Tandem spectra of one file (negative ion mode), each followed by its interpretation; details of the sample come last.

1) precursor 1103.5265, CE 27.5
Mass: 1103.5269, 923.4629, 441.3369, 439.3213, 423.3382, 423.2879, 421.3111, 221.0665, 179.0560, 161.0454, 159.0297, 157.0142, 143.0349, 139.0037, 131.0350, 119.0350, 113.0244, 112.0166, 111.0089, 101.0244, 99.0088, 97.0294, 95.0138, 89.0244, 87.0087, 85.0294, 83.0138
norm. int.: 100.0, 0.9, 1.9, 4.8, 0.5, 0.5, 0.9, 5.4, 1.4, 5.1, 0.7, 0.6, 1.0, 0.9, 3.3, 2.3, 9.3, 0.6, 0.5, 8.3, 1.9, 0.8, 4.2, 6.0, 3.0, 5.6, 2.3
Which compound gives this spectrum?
[M-H]- of C53H84O24; a weak lead is Camellidin II, CC1(C)CCC2C(=O)CC3(C)C(=CCC4C5(C)CCC(OC6OC(C(=O)O)C(O)C(OC7OC(CO)C(O)C(O)C7OC7OC(CO)C(O)C(O)C7O)C6OC6OC(CO)C(O)C(O)C6O)C(C)(C)C5CCC43C)C2(O)C1 or something close to it.
Fragment ions: 83.0138 = C4H3O2- | 85.0294 = C4H5O2- | 87.0087 = C3H3O3- | 89.0244 = C3H5O3- | 95.0138 = C5H3O2- | 97.0294 = C5H5O2- | 99.0088 = C4H3O3- | 101.0244 = C4H5O3- | 111.0089 = C5H3O3- | 113.0244 = C5H5O3- | 119.0350 = C4H7O4- | 131.0350 = C5H7O4- | 143.0349 = C6H7O4- | 157.0142 = C6H5O5- | 159.0297 = C6H7O5- | 161.0454 = C6H9O5- | 179.0560 = C6H11O6- | 221.0665 = C8H13O7- | 421.3111 = C29H41O2- | 439.3213 = C29H43O3- | 441.3369 = C29H45O3- | 1103.5269 = precursor

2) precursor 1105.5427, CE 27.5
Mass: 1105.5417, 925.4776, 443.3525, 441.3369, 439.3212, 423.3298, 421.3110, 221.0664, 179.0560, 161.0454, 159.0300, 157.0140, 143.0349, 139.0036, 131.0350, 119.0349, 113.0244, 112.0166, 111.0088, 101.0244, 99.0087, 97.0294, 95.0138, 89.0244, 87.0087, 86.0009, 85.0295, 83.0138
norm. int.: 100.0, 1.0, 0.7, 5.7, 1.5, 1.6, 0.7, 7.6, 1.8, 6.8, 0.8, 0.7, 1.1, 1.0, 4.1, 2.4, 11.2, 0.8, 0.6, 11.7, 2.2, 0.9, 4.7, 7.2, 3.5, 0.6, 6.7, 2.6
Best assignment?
[M-H]- of C53H86O24; a weak lead is CC1(C)CC(O)C2(CO)C(O)CC3(C)C(=CCC4C5(C)CCC(OC6OC(C(=O)O)C(O)C(OC7OCC(O)C(O)C7OC7OC(CO)C(O)C(O)C7O)C6OC6OC(CO)C(O)C(O)C6O)C(C)(C)C5CCC43C)C2C1 or something close to it. Class: Prenol lipids.
Fragment ions: 83.0138 = C4H3O2- | 85.0295 = C4H5O2- | 87.0087 = C3H3O3- | 89.0244 = C3H5O3- | 95.0138 = C5H3O2- | 97.0294 = C5H5O2- | 99.0087 = C4H3O3- | 101.0244 = C4H5O3- | 111.0088 = C5H3O3- | 113.0244 = C5H5O3- | 119.0349 = C4H7O4- | 131.0350 = C5H7O4- | 143.0349 = C6H7O4- | 157.0140 = C6H5O5- | 159.0300 = C6H7O5- | 161.0454 = C6H9O5- | 179.0560 = C6H11O6- | 221.0664 = C8H13O7- | 421.3110 = C29H41O2- | 439.3212 = C29H43O3- | 441.3369 = C29H45O3- | 443.3525 = C29H47O3- | 1105.5417 = precursor

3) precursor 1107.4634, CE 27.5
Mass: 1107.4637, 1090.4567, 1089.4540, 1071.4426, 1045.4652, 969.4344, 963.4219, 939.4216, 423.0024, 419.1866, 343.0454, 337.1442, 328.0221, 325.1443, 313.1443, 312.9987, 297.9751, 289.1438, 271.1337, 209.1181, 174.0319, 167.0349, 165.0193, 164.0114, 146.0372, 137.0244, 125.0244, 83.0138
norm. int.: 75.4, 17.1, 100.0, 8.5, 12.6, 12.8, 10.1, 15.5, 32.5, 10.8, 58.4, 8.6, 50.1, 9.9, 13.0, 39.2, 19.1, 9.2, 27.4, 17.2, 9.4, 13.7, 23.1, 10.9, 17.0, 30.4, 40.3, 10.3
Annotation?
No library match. No confident formula. Neutral losses: H2O to 1089.4540. Fragments with one fitting formula: 125.0244 C6H5O3-, 83.0138 C4H3O2-.

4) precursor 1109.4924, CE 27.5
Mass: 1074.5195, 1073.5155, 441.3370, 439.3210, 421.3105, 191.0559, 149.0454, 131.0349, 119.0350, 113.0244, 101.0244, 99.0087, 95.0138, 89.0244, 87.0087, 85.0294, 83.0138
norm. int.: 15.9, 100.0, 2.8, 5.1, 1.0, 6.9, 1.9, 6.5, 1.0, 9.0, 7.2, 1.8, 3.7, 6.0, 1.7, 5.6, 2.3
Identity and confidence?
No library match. No confident formula. Neutral losses: HCl to 1073.5155. Fragments with one fitting formula: 113.0244 C5H5O3-, 101.0244 C4H5O3-, 89.0244 C3H5O3-, 85.0294 C4H5O2-.

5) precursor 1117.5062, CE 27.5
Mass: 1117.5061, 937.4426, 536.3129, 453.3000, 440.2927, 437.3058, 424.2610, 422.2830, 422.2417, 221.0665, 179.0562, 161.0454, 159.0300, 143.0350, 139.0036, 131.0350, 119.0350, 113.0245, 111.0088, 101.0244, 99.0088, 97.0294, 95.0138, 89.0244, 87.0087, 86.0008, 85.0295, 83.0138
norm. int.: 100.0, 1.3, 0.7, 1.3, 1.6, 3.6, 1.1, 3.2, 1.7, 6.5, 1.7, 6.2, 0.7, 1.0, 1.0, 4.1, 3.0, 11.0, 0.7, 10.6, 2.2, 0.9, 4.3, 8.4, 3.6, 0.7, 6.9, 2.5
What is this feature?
Ion C53H81O25-, likely [M-H]- of C53H82O25; structure open.
Fragment ions: 83.0138 = C4H3O2- | 85.0295 = C4H5O2- | 87.0087 = C3H3O3- | 89.0244 = C3H5O3- | 95.0138 = C5H3O2- | 97.0294 = C5H5O2- | 99.0088 = C4H3O3- | 101.0244 = C4H5O3- | 111.0088 = C5H3O3- | 113.0245 = C5H5O3- | 119.0350 = C4H7O4- | 131.0350 = C5H7O4- | 143.0350 = C6H7O4- | 159.0300 = C6H7O5- | 161.0454 = C6H9O5- | 179.0562 = C6H11O6- | 221.0665 = C8H13O7- | 422.2830 = C28H38O3-• | 437.3058 = C29H41O3- | 440.2927 = C28H40O4-• | 937.4426 = C47H69O19- | 1117.5061 = precursor

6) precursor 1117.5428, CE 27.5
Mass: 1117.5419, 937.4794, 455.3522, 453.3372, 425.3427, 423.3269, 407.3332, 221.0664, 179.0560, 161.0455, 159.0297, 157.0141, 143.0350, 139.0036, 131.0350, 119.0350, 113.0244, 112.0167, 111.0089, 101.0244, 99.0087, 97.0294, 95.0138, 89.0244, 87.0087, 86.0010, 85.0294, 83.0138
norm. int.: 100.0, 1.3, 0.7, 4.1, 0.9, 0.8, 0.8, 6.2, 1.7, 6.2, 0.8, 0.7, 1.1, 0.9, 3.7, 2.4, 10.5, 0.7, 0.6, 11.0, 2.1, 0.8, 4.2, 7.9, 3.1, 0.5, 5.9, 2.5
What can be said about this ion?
[M-H]- of C54H86O24; a weak lead is CC1(C)CCC2(CO)C(=O)CC3(C)C(=CCC4C5(C)CCC(OC6OC(C(=O)O)C(O)C(OC7OC(CO)C(O)C(O)C7OC7OC(CO)C(O)C(O)C7O)C6OC6OC(CO)C(O)C(O)C6O)C(C)(C)C5CCC43C)C2C1 or something close to it.
Fragment ions: 83.0138 = C4H3O2- | 85.0294 = C4H5O2- | 87.0087 = C3H3O3- | 89.0244 = C3H5O3- | 95.0138 = C5H3O2- | 97.0294 = C5H5O2- | 99.0087 = C4H3O3- | 101.0244 = C4H5O3- | 111.0089 = C5H3O3- | 113.0244 = C5H5O3- | 119.0350 = C4H7O4- | 131.0350 = C5H7O4- | 143.0350 = C6H7O4- | 157.0141 = C6H5O5- | 159.0297 = C6H7O5- | 161.0455 = C6H9O5- | 179.0560 = C6H11O6- | 221.0664 = C8H13O7- | 407.3332 = C29H43O- | 423.3269 = C29H43O2- | 425.3427 = C29H45O2- | 453.3372 = C30H45O3- | 937.4794 = C48H73O18- | 1117.5419 = precursor

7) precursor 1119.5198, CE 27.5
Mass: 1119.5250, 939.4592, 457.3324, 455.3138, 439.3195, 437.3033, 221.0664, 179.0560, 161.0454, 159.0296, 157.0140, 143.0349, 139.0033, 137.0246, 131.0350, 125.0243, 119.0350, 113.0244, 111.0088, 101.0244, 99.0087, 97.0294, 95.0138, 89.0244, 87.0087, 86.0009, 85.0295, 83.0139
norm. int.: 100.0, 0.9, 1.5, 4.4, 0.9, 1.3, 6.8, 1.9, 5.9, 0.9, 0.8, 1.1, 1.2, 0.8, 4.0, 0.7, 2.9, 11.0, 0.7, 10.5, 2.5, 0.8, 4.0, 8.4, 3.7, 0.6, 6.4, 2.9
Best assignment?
[M-H]- of C53H84O25; a weak lead is Saponarioside G, CC1(C)CCC2(C(=O)OC3OC(COC4OC(CO)C(O)C(O)C4O)C(O)C(OC4OC(CO)C(O)C(O)C4O)C3O)C(O)CC3(C)C(=CCC4C5(C)CCC(OC6OCC(O)C(O)C6O)C(C)(C(=O)O)C5CCC43C)C2C1 or something close to it. Class: Prenol lipids.
Fragment ions: 83.0139 = C4H3O2- | 85.0295 = C4H5O2- | 87.0087 = C3H3O3- | 89.0244 = C3H5O3- | 95.0138 = C5H3O2- | 97.0294 = C5H5O2- | 99.0087 = C4H3O3- | 101.0244 = C4H5O3- | 111.0088 = C5H3O3- | 113.0244 = C5H5O3- | 119.0350 = C4H7O4- | 125.0243 = C6H5O3- | 131.0350 = C5H7O4- | 137.0246 = C7H5O3- | 143.0349 = C6H7O4- | 157.0140 = C6H5O5- | 159.0296 = C6H7O5- | 161.0454 = C6H9O5- | 179.0560 = C6H11O6- | 221.0664 = C8H13O7- | 457.3324 = C29H45O4- | 939.4592 = C47H71O19- | 1119.5250 = precursor

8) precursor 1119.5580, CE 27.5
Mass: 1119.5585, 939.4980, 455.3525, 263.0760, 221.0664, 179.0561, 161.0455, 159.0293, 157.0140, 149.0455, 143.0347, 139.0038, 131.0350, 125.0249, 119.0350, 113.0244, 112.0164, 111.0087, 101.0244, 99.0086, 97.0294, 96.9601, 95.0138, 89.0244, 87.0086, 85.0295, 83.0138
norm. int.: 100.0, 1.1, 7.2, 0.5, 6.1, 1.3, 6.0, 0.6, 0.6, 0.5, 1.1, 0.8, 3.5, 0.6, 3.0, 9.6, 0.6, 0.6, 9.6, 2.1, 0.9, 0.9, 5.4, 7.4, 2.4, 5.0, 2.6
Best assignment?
[M-H]- of C54H88O24; a weak lead is CC1OC(OC2C(OC3C(O)C(C(=O)O)OC(OC4CCC5(C)C(CCC6(C)C5CC=C5C7CC(C)(C)CC(O)C7(CO)C(O)CC56C)C4(C)C)C3OC3OC(CO)C(O)C(O)C3O)OC(CO)C(O)C2O)C(O)C(O)C1O or something close to it. Class: Prenol lipids.
Fragment ions: 83.0138 = C4H3O2- | 85.0295 = C4H5O2- | 87.0086 = C3H3O3- | 89.0244 = C3H5O3- | 95.0138 = C5H3O2- | 97.0294 = C5H5O2- | 99.0086 = C4H3O3- | 101.0244 = C4H5O3- | 111.0087 = C5H3O3- | 113.0244 = C5H5O3- | 119.0350 = C4H7O4- | 125.0249 = C6H5O3- | 131.0350 = C5H7O4- | 143.0347 = C6H7O4- | 149.0455 = C5H9O5- | 157.0140 = C6H5O5- | 159.0293 = C6H7O5- | 161.0455 = C6H9O5- | 179.0561 = C6H11O6- | 221.0664 = C8H13O7- | 455.3525 = C30H47O3- | 939.4980 = C48H75O18- | 1119.5585 = precursor

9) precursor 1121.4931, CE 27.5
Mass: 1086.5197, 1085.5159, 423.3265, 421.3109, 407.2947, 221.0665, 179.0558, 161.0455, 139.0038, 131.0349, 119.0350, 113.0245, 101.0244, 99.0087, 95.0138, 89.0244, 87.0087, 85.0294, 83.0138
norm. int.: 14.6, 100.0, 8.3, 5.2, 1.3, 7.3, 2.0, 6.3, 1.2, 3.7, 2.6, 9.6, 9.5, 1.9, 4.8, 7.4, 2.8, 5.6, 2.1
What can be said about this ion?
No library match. No confident formula. Neutral losses: HCl to 1085.5159. Fragments with one fitting formula: 113.0245 C5H5O3-, 101.0244 C4H5O3-, 89.0244 C3H5O3-, 85.0294 C4H5O2-.

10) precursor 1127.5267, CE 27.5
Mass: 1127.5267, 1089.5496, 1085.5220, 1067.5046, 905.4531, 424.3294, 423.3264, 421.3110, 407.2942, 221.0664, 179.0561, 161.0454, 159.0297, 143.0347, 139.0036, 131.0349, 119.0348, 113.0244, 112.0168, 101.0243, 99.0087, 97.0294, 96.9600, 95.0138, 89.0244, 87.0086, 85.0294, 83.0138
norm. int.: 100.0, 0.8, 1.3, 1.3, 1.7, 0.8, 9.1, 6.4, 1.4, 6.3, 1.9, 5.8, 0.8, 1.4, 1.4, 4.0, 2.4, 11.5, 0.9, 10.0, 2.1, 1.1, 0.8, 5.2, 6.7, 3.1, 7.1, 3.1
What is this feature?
Ion formula probably C55H83O24-.
Fragment ions: 83.0138 = C4H3O2- | 85.0294 = C4H5O2- | 87.0086 = C3H3O3- | 89.0244 = C3H5O3- | 95.0138 = C5H3O2- | 97.0294 = C5H5O2- | 99.0087 = C4H3O3- | 101.0243 = C4H5O3- | 113.0244 = C5H5O3- | 119.0348 = C4H7O4- | 131.0349 = C5H7O4- | 143.0347 = C6H7O4- | 159.0297 = C6H7O5- | 161.0454 = C6H9O5- | 179.0561 = C6H11O6- | 221.0664 = C8H13O7- | 421.3110 = C29H41O2- | 423.3264 = C29H43O2- | 905.4531 = C47H69O17- | 1085.5220 = C53H81O23- (C2H2O lost) | 1127.5267 = precursor

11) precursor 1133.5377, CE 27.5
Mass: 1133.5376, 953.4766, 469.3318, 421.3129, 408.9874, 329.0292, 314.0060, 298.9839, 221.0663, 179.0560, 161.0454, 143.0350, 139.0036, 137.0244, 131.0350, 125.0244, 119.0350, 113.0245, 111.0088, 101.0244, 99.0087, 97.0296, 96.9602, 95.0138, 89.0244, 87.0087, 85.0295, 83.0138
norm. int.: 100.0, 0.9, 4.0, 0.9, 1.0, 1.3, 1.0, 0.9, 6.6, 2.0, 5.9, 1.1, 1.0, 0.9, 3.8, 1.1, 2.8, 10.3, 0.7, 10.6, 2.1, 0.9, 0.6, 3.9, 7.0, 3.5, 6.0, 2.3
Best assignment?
[M-H]- of C54H86O25; a weak lead is CC1(C)CC2C3=CCC4C5(C)CCC(OC6OC(C(=O)O)C(O)C(OC7OC(CO)C(O)C(O)C7O)C6OC6OC(CO)C(O)C(O)C6O)C(C)(C)C5CCC4(C)C3(C)CCC2(C(=O)OC2OC(CO)C(O)C(O)C2O)CC1O or something close to it.
Fragment ions: 83.0138 = C4H3O2- | 85.0295 = C4H5O2- | 87.0087 = C3H3O3- | 89.0244 = C3H5O3- | 95.0138 = C5H3O2- | 97.0296 = C5H5O2- | 99.0087 = C4H3O3- | 101.0244 = C4H5O3- | 111.0088 = C5H3O3- | 113.0245 = C5H5O3- | 119.0350 = C4H7O4- | 125.0244 = C6H5O3- | 131.0350 = C5H7O4- | 137.0244 = C7H5O3- | 143.0350 = C6H7O4- | 161.0454 = C6H9O5- | 179.0560 = C6H11O6- | 221.0663 = C8H13O7- | 421.3129 = C29H41O2- | 469.3318 = C30H45O4- | 953.4766 = C48H73O19- | 1133.5376 = precursor

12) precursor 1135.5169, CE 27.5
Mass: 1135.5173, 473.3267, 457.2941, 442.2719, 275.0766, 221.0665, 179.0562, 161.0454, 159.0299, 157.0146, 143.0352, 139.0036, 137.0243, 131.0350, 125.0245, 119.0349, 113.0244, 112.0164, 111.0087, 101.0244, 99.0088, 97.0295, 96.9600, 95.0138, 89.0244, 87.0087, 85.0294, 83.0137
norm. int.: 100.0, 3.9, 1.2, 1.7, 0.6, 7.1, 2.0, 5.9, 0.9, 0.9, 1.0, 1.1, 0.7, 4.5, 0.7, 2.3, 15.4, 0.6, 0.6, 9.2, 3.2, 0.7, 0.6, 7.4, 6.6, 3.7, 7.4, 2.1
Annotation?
Ion formula probably C53H83O26-.
Fragment ions: 83.0137 = C4H3O2- | 85.0294 = C4H5O2- | 87.0087 = C3H3O3- | 89.0244 = C3H5O3- | 95.0138 = C5H3O2- | 97.0295 = C5H5O2- | 99.0088 = C4H3O3- | 101.0244 = C4H5O3- | 113.0244 = C5H5O3- | 119.0349 = C4H7O4- | 125.0245 = C6H5O3- | 131.0350 = C5H7O4- | 137.0243 = C7H5O3- | 143.0352 = C6H7O4- | 157.0146 = C6H5O5- | 159.0299 = C6H7O5- | 161.0454 = C6H9O5- | 179.0562 = C6H11O6- | 221.0665 = C8H13O7- | 442.2719 = C27H38O5-• | 473.3267 = C29H45O5- | 1135.5173 = precursor

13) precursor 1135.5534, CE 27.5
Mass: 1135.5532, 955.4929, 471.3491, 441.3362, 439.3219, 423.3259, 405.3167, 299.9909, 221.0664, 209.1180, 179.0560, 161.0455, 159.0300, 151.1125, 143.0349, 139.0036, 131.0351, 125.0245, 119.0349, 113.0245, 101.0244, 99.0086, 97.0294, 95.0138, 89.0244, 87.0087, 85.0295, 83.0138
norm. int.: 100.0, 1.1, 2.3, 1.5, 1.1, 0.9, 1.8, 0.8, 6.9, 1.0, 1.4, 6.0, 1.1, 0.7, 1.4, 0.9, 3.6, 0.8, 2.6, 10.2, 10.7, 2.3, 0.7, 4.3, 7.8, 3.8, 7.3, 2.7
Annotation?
[M-H]- of C54H88O25; a weak lead is CC1OC(OC2C(OC3C(OC4CCC5(C)C(CCC6(C)C5CC=C5C7CC(C)(C)C(O)C(O)C7(CO)C(O)CC56C)C4(C)C)OC(C(=O)O)C(OC4OC(CO)C(O)C(O)C4O)C3O)OC(CO)C(O)C2O)C(O)C(O)C1O or something close to it. Class: Prenol lipids.
Fragment ions: 83.0138 = C4H3O2- | 85.0295 = C4H5O2- | 87.0087 = C3H3O3- | 89.0244 = C3H5O3- | 95.0138 = C5H3O2- | 97.0294 = C5H5O2- | 99.0086 = C4H3O3- | 101.0244 = C4H5O3- | 113.0245 = C5H5O3- | 119.0349 = C4H7O4- | 125.0245 = C6H5O3- | 131.0351 = C5H7O4- | 143.0349 = C6H7O4- | 151.1125 = C10H15O- | 159.0300 = C6H7O5- | 161.0455 = C6H9O5- | 179.0560 = C6H11O6- | 209.1180 = C12H17O3- | 221.0664 = C8H13O7- | 405.3167 = C29H41O- | 439.3219 = C29H43O3- | 471.3491 = C30H47O4- | 955.4929 = C48H75O19- | 1135.5532 = precursor

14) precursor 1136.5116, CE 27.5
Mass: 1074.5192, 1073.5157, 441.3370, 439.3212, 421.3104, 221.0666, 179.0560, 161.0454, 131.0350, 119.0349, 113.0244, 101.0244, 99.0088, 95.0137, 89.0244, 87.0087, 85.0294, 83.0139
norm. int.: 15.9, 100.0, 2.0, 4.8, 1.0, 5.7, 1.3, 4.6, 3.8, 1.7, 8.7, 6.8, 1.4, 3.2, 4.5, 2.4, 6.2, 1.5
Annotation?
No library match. No confident formula. Fragments with one fitting formula: 113.0244 C5H5O3-, 101.0244 C4H5O3-, 85.0294 C4H5O2-.

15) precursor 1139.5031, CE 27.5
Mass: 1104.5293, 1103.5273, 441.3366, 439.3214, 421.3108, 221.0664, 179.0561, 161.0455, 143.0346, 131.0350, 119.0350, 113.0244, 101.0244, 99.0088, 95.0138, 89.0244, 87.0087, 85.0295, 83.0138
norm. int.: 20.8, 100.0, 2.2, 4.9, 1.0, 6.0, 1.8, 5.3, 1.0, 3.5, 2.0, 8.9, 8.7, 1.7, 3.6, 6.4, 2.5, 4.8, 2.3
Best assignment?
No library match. No confident formula. Neutral losses: HCl to 1103.5273. Fragments with one fitting formula: 113.0244 C5H5O3-, 101.0244 C4H5O3-, 89.0244 C3H5O3-.

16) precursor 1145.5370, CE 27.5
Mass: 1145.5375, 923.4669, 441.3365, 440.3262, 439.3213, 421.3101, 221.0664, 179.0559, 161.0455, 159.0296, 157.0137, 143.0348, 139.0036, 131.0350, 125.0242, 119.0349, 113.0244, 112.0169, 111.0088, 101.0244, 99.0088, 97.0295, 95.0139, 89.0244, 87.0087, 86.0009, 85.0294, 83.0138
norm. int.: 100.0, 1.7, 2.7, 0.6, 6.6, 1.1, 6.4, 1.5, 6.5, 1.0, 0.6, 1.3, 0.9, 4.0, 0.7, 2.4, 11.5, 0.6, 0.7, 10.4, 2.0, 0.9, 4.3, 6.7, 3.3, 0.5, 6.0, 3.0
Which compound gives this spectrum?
Ion C55H85O25-, likely [M-H]- of C55H86O25; structure open.
Candidates for C55H86O25 [M-H]-, with the chance of each: Camellioside B, CC(=O)OC1C(CO)OC(OC2C(OC3CCC4(C)C(CCC5(C)C4CC=C4C6CC(C)(C)CCC6(O)C(=O)CC45C)C3(C)C)OC(C(=O)O)C(O)C2OC2OC(CO)C(O)C(O)C2OC2OC(CO)C(O)C(O)C2O)C(O)C1O, p=0.12 | CC(=O)OC12CC(C)(C)CCC1C(=O)CC1(C)C2=CCC2C3(C)CCC(OC4OC(C(=O)O)C(O)C(OC5OC(CO)C(O)C(O)C5OC5OC(CO)C(O)C(O)C5O)C4OC4OC(CO)C(O)C(O)C4O)C(C)(C)C3CCC21C, p=0.04 | Camellidin I, CC(=O)OC12CC(C)(C)CCC1C(=O)CC1(C)C2=CCC2C3(C)CCC(OC4OC(C(=O)O)C(OC5OC(CO)C(O)C(O)C5OC5OC(CO)C(O)C(O)C5O)C(O)C4OC4OC(CO)C(O)C(O)C4O)C(C)(C)C3CCC21C, p=0.03 | other, p=0.81
Fragment ions: 83.0138 = C4H3O2- | 85.0294 = C4H5O2- | 87.0087 = C3H3O3- | 89.0244 = C3H5O3- | 95.0139 = C5H3O2- | 97.0295 = C5H5O2- | 99.0088 = C4H3O3- | 101.0244 = C4H5O3- | 111.0088 = C5H3O3- | 113.0244 = C5H5O3- | 119.0349 = C4H7O4- | 125.0242 = C6H5O3- | 131.0350 = C5H7O4- | 143.0348 = C6H7O4- | 157.0137 = C6H5O5- | 159.0296 = C6H7O5- | 161.0455 = C6H9O5- | 179.0559 = C6H11O6- | 221.0664 = C8H13O7- | 439.3213 = C29H43O3- | 923.4669 = C47H71O18- | 1145.5375 = precursor

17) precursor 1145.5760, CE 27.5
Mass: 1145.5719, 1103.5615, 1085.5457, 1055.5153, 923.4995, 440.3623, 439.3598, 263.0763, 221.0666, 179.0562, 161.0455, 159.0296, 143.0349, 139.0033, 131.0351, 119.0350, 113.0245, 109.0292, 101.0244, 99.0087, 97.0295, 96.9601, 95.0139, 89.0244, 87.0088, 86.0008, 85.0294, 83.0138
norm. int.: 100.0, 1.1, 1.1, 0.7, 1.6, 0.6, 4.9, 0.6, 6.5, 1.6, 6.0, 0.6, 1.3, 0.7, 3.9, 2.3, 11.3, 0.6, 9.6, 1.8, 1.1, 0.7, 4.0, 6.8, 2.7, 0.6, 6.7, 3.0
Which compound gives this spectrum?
Ion formula probably C56H89O24-.
Fragment ions: 83.0138 = C4H3O2- | 85.0294 = C4H5O2- | 87.0088 = C3H3O3- | 89.0244 = C3H5O3- | 95.0139 = C5H3O2- | 97.0295 = C5H5O2- | 99.0087 = C4H3O3- | 101.0244 = C4H5O3- | 109.0292 = C6H5O2- | 113.0245 = C5H5O3- | 119.0350 = C4H7O4- | 131.0351 = C5H7O4- | 143.0349 = C6H7O4- | 159.0296 = C6H7O5- | 161.0455 = C6H9O5- | 179.0562 = C6H11O6- | 221.0666 = C8H13O7- | 439.3598 = C30H47O2- | 923.4995 = C48H75O17- | 1145.5719 = precursor

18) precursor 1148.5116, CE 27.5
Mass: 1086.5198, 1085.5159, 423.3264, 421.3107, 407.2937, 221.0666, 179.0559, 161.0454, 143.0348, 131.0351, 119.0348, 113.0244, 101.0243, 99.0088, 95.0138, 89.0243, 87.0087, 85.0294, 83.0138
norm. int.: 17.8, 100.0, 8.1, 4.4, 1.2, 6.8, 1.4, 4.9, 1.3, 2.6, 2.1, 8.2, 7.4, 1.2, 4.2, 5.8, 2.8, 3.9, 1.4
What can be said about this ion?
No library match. No confident formula. Fragments with one fitting formula: 113.0244 C5H5O3-, 101.0243 C4H5O3-, 89.0243 C3H5O3-.

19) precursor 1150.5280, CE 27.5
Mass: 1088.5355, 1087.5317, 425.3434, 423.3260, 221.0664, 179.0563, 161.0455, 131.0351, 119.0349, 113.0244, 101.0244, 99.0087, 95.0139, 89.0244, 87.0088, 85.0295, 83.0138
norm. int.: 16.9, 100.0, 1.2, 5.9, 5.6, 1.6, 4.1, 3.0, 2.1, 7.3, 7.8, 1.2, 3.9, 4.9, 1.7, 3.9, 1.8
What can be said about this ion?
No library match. No confident formula. Fragments with one fitting formula: 113.0244 C5H5O3-, 101.0244 C4H5O3-.

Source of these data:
Study organism: Camellia sinensis
Instrument: Q Exactive
Title: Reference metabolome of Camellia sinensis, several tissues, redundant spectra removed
